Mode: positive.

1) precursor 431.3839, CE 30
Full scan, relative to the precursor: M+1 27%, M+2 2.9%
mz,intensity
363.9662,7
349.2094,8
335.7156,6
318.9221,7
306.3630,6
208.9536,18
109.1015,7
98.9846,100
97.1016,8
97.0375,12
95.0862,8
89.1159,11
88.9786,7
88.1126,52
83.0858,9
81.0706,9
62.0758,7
By mass alone: 109.1015 C8H13+, 97.1016 C7H13+, 95.0862 C7H11+, 88.1126 C5H14N+, 83.0858 C6H11+. RT 676 s.

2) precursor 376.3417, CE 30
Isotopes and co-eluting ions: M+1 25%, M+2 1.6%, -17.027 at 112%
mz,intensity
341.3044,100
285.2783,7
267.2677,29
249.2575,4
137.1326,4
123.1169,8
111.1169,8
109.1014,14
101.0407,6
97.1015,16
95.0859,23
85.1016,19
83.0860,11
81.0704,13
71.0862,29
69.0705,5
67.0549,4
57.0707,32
Tentatively the lipid MG 18:0 (C21H42O4, [M+NH4]+). RT 685 s.
Assigned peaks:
  137.1326: C10H17+
  123.1169: C9H15+
  111.1169: C8H15+
  109.1014: C8H13+
  97.1015: C7H13+
  95.0859: C7H11+
  85.1016: C6H13+
  83.0860: C6H11+
  81.0704: C6H9+
  71.0862: C5H11+
  69.0705: C5H9+
  67.0549: C5H7+
  57.0707: C4H9+

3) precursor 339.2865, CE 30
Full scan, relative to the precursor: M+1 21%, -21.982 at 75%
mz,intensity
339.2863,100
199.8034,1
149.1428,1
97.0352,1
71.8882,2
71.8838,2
Composition C19H40NaO3+; not identified further. Another ion of the same compound would help confirm this. RT 677 s.

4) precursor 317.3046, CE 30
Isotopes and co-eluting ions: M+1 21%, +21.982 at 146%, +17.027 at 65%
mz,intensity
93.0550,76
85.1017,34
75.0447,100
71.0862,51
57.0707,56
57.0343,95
Likely the lipid MG O-16:0 (C19H40O3, [M+H]+). RT 678 s.
Assigned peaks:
  93.0550: C3H9O3+
  85.1017: C6H13+
  75.0447: C3H7O2+
  71.0862: C5H11+
  57.0707: C4H9+
  57.0343: C3H5O+

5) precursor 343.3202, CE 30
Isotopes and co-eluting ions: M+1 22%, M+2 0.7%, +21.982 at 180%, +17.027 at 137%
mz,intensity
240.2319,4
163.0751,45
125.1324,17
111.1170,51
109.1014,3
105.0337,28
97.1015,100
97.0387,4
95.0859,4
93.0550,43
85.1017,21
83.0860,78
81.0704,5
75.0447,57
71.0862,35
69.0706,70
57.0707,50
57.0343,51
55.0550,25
Likely the lipid MG O-18:1 (C21H42O3, [M+H]+). RT 679 s.
Assigned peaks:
  125.1324: C9H17+
  111.1170: C8H15+
  97.1015: C7H13+
  95.0859: C7H11+
  93.0550: C3H9O3+
  85.1017: C6H13+
  83.0860: C6H11+
  81.0704: C6H9+
  75.0447: C3H7O2+
  71.0862: C5H11+
  69.0706: C5H9+
  57.0707: C4H9+
  57.0343: C3H5O+
  55.0550: C4H7+

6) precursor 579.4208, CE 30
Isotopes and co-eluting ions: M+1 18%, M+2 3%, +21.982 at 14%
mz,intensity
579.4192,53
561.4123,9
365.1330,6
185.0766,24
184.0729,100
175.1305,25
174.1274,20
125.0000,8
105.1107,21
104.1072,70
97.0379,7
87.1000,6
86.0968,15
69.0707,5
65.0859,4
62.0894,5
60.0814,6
Likely the lipid LPC 22:1 (C30H60NO7P, [M+H]+). What was isolated is the M+1 isotope of that ion. RT 677 s.

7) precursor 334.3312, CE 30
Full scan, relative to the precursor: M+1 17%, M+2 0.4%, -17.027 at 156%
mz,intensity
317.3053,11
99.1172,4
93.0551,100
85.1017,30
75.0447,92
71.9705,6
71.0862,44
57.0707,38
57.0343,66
Tentatively the lipid MG O-16:0 (C19H40O3, [M+NH4]+). RT 678 s.
Assigned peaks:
  317.3053: C19H41O3+ loss of NH3
  93.0551: C3H9O3+
  85.1017: C6H13+
  75.0447: C3H7O2+
  71.0862: C5H11+
  57.0707: C4H9+
  57.0343: C3H5O+

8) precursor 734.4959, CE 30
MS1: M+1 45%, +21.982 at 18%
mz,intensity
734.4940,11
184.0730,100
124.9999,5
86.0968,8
Likely the lipid PS 32:1 (C38H72NO10P, [M+H]+). RT 681 s.
Assigned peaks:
  734.4940: C38H73NO10P+ (precursor)
  184.0730: C5H15NO4P+
  124.9999: C2H6O4P+
  86.0968: C5H12N+

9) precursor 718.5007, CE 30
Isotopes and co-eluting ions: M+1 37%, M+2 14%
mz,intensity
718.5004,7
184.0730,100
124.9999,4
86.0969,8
Formula candidates: C38H73NO9P+ 0.79. If right, neutral C38H72NO9P, [M+H]+. Under C38H73NO9P+: peaks explained: 184.0730 C5H15NO4P+, 86.0969 C5H12N+. RT 676 s.

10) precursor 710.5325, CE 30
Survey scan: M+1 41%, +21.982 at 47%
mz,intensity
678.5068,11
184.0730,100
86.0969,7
Formula candidates: C37H77NO9P+ 0.82. If right, neutral C37H76NO9P, [M+H]+. Under C37H77NO9P+: main product ions: 678.5068 C36H73NO8P+, 184.0730 C5H15NO4P+, 86.0969 C5H12N+. RT 685 s.

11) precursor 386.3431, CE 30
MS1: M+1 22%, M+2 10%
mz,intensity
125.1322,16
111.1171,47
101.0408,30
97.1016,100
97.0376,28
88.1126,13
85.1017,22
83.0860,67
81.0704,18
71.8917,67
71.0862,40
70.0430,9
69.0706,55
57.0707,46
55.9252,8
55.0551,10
By mass alone: 111.1171 C8H15+, 97.1016 C7H13+, 88.1126 C5H14N+, 85.1017 C6H13+, 83.0860 C6H11+, 81.0704 C6H9+, 71.0862 C5H11+. RT 684 s.

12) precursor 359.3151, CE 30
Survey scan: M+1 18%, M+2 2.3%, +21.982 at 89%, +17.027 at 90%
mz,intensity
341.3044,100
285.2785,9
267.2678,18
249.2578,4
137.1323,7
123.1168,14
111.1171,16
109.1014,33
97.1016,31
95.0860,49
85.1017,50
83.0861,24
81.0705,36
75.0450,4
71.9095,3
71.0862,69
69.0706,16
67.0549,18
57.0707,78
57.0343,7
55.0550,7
Likely the lipid MG 18:0 (C21H42O4, [M+H]+). RT 684 s.
Assigned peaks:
  285.2785: C18H37O2+ loss of C3H6O2
  137.1323: C10H17+
  123.1168: C9H15+
  111.1171: C8H15+
  109.1014: C8H13+
  97.1016: C7H13+
  95.0860: C7H11+
  85.1017: C6H13+
  83.0861: C6H11+
  81.0705: C6H9+
  75.0450: C3H7O2+
  71.0862: C5H11+
  69.0706: C5H9+
  67.0549: C5H7+
  57.0707: C4H9+
  57.0343: C3H5O+
  55.0550: C4H7+

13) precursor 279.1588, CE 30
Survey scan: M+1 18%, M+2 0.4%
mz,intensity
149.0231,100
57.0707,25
C16H23O4+; most likely C16H22O4 as [M+H]+. No structure assigned. Likely class: Benzene and substituted derivatives. RT 689 s.
Assigned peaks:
  149.0231: C8H5O3+
  57.0707: C4H9+
Candidates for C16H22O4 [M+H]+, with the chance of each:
  Dibutyl phthalate, CCCCOC(=O)c1ccccc1C(=O)OCCCC: 30%
  Diisobutyl phthalate, CC(C)COC(=O)c1ccccc1C(=O)OCC(C)C: 11%
  something else: 59%

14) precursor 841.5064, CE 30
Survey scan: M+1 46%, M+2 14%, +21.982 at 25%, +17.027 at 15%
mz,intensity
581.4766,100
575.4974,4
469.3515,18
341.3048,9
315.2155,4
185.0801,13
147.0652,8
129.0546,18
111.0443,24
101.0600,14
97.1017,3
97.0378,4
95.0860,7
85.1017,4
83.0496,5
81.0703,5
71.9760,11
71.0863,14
By mass alone: 129.0546 C6H9O3+, 111.0443 C6H7O2+, 101.0600 C5H9O2+, 95.0860 C7H11+. RT 687 s.

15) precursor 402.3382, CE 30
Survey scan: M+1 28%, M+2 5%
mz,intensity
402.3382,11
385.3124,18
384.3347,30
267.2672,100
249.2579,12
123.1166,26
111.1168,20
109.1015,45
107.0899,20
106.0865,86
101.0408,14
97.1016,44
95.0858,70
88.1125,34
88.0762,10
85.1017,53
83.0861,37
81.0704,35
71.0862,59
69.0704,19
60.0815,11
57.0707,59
Neutral losses: NH3 to 385.3124. By mass alone: 111.1168 C8H15+, 109.1015 C8H13+, 106.0865 C4H12NO2+, 97.1016 C7H13+, 95.0858 C7H11+, 88.1125 C5H14N+, 88.0762 C4H10NO+, 85.1017 C6H13+, 83.0861 C6H11+, 81.0704 C6H9+, 69.0704 C5H9+. RT 686 s.

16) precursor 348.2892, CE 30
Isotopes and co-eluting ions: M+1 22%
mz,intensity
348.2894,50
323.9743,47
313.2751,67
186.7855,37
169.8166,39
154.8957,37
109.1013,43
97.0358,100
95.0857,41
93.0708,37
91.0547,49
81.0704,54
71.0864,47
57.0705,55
Ion formula probably C22H38NO2+. RT 683 s.

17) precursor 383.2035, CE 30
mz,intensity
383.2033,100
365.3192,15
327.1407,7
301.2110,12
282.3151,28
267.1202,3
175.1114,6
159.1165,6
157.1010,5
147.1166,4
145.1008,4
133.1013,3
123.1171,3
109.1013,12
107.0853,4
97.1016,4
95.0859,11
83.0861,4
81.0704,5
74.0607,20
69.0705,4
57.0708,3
Ion formula probably C18H32NaO7+. Another ion of the same compound would help confirm this. The spectrum may be mixed. RT 688 s.
Assigned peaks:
  383.2033: C18H32NaO7+ (precursor)
  267.1202: C12H20NaO5+
  175.1114: C12H15O+
  159.1165: C12H15+
  157.1010: C12H13+
  147.1166: C11H15+
  145.1008: C11H13+
  133.1013: C10H13+
  123.1171: C9H15+
  109.1013: C8H13+
  107.0853: C8H11+
  97.1016: C7H13+
  95.0859: C7H11+
  83.0861: C6H11+
  81.0704: C6H9+
  69.0705: C5H9+
  57.0708: C4H9+

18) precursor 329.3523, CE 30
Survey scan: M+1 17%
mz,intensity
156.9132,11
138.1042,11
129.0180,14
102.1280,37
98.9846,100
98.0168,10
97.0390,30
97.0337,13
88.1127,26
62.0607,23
By mass alone: 102.1280 C6H16N+, 88.1127 C5H14N+. RT 676 s.

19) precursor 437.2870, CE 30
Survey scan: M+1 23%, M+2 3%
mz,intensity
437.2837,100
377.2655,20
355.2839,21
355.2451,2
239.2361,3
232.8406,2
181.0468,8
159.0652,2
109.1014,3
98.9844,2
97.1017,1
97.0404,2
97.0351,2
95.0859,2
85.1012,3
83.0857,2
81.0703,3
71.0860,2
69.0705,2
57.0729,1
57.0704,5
By mass alone: 109.1014 C8H13+, 97.1017 C7H13+, 95.0859 C7H11+, 85.1012 C6H13+, 83.0857 C6H11+, 81.0703 C6H9+, 71.0860 C5H11+, 69.0705 C5H9+, 57.0704 C4H9+. RT 687 s.

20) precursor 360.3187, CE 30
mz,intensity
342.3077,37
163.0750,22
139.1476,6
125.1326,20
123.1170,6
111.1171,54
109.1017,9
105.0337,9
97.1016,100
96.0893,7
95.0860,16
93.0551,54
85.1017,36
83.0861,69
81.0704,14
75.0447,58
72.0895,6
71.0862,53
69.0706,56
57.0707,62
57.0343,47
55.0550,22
Tentatively the lipid MG 18:0 (C21H42O4, [M+H]+). What was isolated is the M+1 isotope of that ion. The spectrum may be mixed. RT 687 s.

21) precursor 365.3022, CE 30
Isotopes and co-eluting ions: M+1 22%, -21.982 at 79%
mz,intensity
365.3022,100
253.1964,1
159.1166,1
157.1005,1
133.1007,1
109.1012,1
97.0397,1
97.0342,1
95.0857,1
Composition C21H42NaO3+; not identified further. Another ion of the same compound would help confirm this. RT 689 s.

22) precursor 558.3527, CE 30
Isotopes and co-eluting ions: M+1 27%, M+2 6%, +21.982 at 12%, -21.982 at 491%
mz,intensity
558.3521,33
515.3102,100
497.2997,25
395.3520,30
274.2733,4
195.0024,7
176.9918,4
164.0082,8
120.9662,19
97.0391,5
Composition C27H54NNaO7P+; not identified further. RT 686 s.

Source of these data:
Source: Mus musculus
MS platform: Thermo Q Exactive Plus Orbitrap
Time: 48 hours after transfection
Material: Neuro2A cells
Method: positive ionization, reversed phase lipidomics
Strain: N2A Piezo1 knockout cell line
This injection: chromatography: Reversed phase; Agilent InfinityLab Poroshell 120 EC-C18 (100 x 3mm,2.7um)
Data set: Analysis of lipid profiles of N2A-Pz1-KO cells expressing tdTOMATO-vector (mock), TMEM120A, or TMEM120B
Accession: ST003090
